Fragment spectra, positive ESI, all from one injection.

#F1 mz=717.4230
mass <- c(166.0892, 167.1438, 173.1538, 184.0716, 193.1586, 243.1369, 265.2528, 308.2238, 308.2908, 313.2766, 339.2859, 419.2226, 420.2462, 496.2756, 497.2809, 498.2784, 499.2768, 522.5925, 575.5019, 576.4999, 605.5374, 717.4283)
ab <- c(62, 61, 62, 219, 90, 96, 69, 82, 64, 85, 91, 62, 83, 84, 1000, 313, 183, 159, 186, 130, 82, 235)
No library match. No confident formula. By mass alone: 167.1438 C11H19O+. RT = 612 s

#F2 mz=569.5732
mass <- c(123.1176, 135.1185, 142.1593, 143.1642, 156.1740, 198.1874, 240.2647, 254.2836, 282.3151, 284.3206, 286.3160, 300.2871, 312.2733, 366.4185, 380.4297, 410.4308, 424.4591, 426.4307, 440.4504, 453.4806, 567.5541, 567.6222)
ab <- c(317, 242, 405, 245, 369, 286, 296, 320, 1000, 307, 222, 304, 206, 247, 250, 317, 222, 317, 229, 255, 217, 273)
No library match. No confident formula. By mass alone: 156.1740 C10H22N+, 142.1593 C9H20N+, 123.1176 C9H15+. RT = 616 s

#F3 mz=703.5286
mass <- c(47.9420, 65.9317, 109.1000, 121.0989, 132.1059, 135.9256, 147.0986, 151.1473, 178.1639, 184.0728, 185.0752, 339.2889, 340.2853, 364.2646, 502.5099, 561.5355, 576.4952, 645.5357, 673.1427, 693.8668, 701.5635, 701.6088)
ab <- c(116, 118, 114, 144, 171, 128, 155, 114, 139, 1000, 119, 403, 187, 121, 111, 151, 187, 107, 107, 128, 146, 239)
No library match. No confident formula. By mass alone: 151.1473 C11H19+. RT = 639 s

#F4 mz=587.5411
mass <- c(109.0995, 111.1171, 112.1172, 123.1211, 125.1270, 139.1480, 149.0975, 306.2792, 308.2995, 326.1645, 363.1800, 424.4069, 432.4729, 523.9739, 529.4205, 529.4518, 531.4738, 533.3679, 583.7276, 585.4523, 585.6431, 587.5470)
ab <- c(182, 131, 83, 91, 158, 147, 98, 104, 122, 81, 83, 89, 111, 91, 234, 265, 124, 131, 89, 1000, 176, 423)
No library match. No confident formula. By mass alone: 139.1480 C10H19+, 111.1171 C8H15+. RT = 642 s

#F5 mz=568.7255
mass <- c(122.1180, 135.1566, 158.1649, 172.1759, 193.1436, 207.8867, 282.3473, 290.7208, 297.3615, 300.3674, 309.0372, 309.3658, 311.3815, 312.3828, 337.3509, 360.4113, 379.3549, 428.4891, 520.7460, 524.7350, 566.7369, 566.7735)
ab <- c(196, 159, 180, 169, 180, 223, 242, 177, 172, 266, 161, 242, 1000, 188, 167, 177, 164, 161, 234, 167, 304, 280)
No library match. No confident formula. Mass differences fit CO2 to 524.7350. By mass alone: 158.1649 C8H20N3+. RT = 649 s

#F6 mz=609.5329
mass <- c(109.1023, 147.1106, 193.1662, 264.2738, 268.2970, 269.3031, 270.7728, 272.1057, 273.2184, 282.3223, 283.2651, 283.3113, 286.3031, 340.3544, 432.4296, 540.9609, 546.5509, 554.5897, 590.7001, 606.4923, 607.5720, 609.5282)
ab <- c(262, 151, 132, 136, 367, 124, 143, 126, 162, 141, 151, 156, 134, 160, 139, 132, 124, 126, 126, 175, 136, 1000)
Composition C38H70N2NaO2+; not identified further. Another ion of the same compound would help confirm this. RT = 669 s

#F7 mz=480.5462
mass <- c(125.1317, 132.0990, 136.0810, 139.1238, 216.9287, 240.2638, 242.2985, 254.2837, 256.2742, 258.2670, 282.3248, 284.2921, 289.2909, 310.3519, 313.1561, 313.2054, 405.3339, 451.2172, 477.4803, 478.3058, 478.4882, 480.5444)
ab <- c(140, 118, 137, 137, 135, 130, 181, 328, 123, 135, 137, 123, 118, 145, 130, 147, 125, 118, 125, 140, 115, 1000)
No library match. No confident formula. By mass alone: 139.1238 C8H15N2+, 125.1317 C9H17+. RT = 730 s

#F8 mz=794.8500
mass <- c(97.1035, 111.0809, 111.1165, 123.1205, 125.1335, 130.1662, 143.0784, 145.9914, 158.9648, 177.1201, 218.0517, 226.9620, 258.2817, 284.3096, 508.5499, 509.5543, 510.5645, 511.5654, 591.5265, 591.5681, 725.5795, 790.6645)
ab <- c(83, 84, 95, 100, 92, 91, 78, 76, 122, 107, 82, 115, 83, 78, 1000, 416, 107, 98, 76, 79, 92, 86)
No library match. No confident formula. By mass alone: 111.1165 C8H15+, 111.0809 C7H11O+. RT = 771 s

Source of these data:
Source given for the study: Pseudomonas aeruginosa group
Acquired on: maXis
Study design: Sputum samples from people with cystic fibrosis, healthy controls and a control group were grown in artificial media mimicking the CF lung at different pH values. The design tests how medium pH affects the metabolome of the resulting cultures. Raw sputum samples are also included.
Sample: material: sputum culture in artificial CF medium; health: cystic fibrosis; setting: pH 7.5
Dataset: WinCF pH Experiments
Keywords: cystic fibrosis
